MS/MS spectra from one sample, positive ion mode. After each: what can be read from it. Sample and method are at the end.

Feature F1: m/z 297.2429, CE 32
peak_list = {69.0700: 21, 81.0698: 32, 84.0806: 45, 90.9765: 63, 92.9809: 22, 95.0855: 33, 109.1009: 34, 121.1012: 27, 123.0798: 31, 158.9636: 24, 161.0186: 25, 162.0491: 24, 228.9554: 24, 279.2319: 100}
Neutral losses: H2O to 279.2319. Low-mass fragments fit 109.1009 C8H13+, 95.0855 C7H11+, 84.0806 C5H10N+, 81.0698 C6H9+, 69.0700 C5H9+. Commonly read as 84.0806 (lysine or pipecolate immonium), though other structures fit. The spectrum may be mixed. Retention time: 1.3 min.

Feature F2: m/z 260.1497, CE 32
peak_list = {72.0807: (100, "C4H10N+"), 84.0808: (61, "C5H10N+"), 97.0646: (55, "C6H9O+"), 99.0440: (78, "C5H7O2+"), 123.0801: 52, 137.0956: (58, "C9H13O+"), 139.1225: 79, 167.0698: (52, "C9H11O3+ loss of C3H11NO2"), 169.0849: (44, "C9H13O3+ loss of C3H9NO2"), 183.1009: (47, "C10H15O3+ loss of C2H7NO2"), 185.0803: (68, "C9H13O4+ loss of C3H9NO"), 189.1033: 53, 225.1121: (77, "C12H17O4+ loss of H2O + NH3"), 243.1223: (56, "C12H19O5+ loss of NH3")}
Best ion formula, uncertain: C12H22NO5+. Estimated probability 0.80. The spectrum may be mixed. Retention time: 1.3 min.

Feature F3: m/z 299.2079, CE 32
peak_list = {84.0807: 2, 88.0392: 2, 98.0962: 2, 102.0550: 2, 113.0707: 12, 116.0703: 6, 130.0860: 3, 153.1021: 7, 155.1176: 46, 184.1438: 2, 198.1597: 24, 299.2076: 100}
Low-mass fragments fit 116.0703 C5H10NO2+, 113.0707 C5H9N2O+, 98.0962 C6H12N+, 84.0807 C5H10N+. Formula candidates: C14H27N4O3+ (score 0.48, explains 100%). Retention time: 1.3 min.

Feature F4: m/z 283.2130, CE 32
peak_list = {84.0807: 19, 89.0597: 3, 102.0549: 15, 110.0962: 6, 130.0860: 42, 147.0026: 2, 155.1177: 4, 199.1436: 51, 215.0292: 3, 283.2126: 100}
Low-mass fragments fit 110.0962 C7H12N+, 102.0549 C4H8NO2+, 84.0807 C5H10N+. Commonly read as 84.0807 (lysine or pipecolate immonium), though other structures fit. Formula candidates: C14H27N4O2+ (score 0.38, explains 87%). Retention time: 1.3 min.

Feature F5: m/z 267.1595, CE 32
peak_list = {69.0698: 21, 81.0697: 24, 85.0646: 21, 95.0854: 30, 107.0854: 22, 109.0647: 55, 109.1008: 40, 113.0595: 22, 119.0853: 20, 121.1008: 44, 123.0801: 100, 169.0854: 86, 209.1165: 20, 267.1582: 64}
Low-mass fragments fit 119.0853 C9H11+, 109.1008 C8H13+, 107.0854 C8H11+, 95.0854 C7H11+, 81.0697 C6H9+, 69.0698 C5H9+. The spectrum may be mixed. Retention time: 1.2 min.

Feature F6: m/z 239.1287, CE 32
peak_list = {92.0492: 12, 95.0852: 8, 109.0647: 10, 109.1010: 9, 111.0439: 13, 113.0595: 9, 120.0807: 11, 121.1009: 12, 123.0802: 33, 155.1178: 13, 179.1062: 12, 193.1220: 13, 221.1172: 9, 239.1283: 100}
Neutral losses: CH2O2 to 193.1220, C2H4O2 to 179.1062. Low-mass fragments fit 109.1010 C8H13+, 95.0852 C7H11+, 92.0492 C6H6N+. The spectrum may be mixed. Retention time: 1.2 min.

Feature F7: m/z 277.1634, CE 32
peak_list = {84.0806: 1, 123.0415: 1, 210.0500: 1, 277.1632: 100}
Best ion formula, uncertain: C12H22N4NaO2+. Another ion of the same compound would help confirm this. Retention time: 1.3 min.

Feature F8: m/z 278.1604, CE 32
peak_list = {72.0807: (33, "C4H10N+"), 84.0807: (18, "C5H10N+"), 95.0603: 28, 97.0647: (100, "C6H9O+"), 101.0596: (28, "C5H9O2+"), 115.0752: (86, "C6H11O2+"), 123.0802: 27, 125.0591: (41, "C7H9O2+"), 154.1341: 22, 164.1066: (21, "C10H14NO+"), 169.0855: (17, "C9H13O3+"), 207.1490: 20, 209.1636: 18, 243.1227: (24, "C12H19O5+ loss of H2O + NH3")}
Best ion formula, uncertain: C12H24NO6+. Another ion of the same compound would help confirm this. Estimated probability 0.69. Retention time: 1.2 min.

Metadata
Organism: Mus musculus
Instrument: Thermo Q Exactive HF hybrid Orbitrap
Material: liver
Medium: standard chow diet
Data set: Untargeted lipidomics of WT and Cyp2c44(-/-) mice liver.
